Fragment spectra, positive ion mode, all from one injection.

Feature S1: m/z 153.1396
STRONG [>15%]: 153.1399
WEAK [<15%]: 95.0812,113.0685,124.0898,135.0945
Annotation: Ion formula C9H17N2+; adduct and structure open. This scan alone may not settle the call. Retention 14.0 min.

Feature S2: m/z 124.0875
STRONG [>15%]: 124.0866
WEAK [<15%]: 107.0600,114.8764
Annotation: Ion formula C6H10N3+; adduct and structure open. This scan alone may not settle the call. Retention 14.1 min.

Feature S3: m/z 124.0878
STRONG [>15%]: 124.0889 [precursor]
WEAK [<15%]: 80.0500 [C5H6N+ loss of CH4N2],107.0617 [C6H7N2+ loss of NH3]
Annotation: Ion C6H10N3+, likely [M+H]+ of C6H9N3; structure open. This scan alone may not settle the call. (p = 0.83). Retention 14.1 min.
Possible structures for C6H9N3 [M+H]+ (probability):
  2,5-dimethylpyrimidin-4-amine, Cc1ncc(C)c(N)n1, p=11%
  3,5-Dimethylpyrazin-2-amine, Cc1cnc(N)c(C)n1, p=5%
  not listed, p=84%

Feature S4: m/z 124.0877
STRONG [>15%]: 124.0882 [precursor]
WEAK [<15%]: 95.0620 [C5H7N2+ loss of CH3N],95.9689
Annotation: Ion C6H10N3+, likely [M+H]+ of C6H9N3; structure open. This scan alone may not settle the call. (p = 0.86). Retention 14.1 min.
Possible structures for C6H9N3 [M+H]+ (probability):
  3,3'-Iminobispropanenitrile, N#CCCNCCC#N, p=28%
  2,3,3a,4-tetrahydro-1H-pyrazolo[4,3-c]pyridine, C1=NCC2CNNC2=C1, p=4%
  2,5-dimethylpyrimidin-4-amine, Cc1ncc(C)c(N)n1, p=4%
  not listed, p=64%

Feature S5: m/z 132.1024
STRONG [>15%]: 86.0970 [C5H12N+ loss of CH2O2],132.1039 [precursor]
WEAK [<15%]: 100.0112
Annotation: Ion C6H14NO2+, likely [M+H]+ of C6H13NO2; structure open. Class: Carboxylic acids and derivatives. This scan alone may not settle the call. (p = 0.88). Retention 14.3 min.
Possible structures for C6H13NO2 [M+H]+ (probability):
  Isoleucine, CCC(C)C(N)C(=O)O, p=27%
  Leucine, CC(C)CC(N)C(=O)O, p=4%
  not listed, p=69%

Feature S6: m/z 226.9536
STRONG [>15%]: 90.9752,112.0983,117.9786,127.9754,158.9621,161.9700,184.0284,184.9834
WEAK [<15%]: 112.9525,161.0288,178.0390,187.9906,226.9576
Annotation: Likely inorganic or metal-containing ion. (p = 0.80). Retention 14.3 min.

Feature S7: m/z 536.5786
STRONG [>15%]: 536.5794 [precursor]
WEAK [<15%]: 134.0222,254.2888,268.3018 [C18H38N+],281.2931,281.3183,282.2785 [C18H36NO+],282.3136,283.2826,284.2961 [C18H38NO+],284.3320 [C19H42N+],285.3066,285.3376,299.3062,324.3376,533.5583,534.4662,534.5615
Annotation: Tentative composition C36H74NO+. (p = 0.57). Retention 14.4 min.
Possible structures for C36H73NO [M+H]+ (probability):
  N-octadecyloctadecanamide, CCCCCCCCCCCCCCCCCCNC(=O)CCCCCCCCCCCCCCCCC, p=18%
  N-octadecan-3-yloctadecanamide, CCCCCCCCCCCCCCCCCC(=O)NC(CC)CCCCCCCCCCCCCCC, p=5%
  16-methyl-N-(16-methylheptadecyl)heptadecanamide, CC(C)CCCCCCCCCCCCCCCNC(=O)CCCCCCCCCCCCCCC(C)C, p=4%
  not listed, p=73%

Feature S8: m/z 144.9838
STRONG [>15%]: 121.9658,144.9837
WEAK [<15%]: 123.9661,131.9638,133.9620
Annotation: Tentative composition C5H2N2NaS+. This scan alone may not settle the call. Some main peaks are unassigned, so the spectrum may be mixed. Retention 14.4 min.

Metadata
Organism or sample type: Mus musculus
MS platform: maXis
Sample: treatment: normal chow diet; strain: C57Bl/6; method: reverse phase C18, ESI positive, maXis Impact HD; antibiotics: none; extract: ethanol-water (9:1); genotype: Cd8a knockout; time: 11 months; health: CD8KO; material: feces
Title: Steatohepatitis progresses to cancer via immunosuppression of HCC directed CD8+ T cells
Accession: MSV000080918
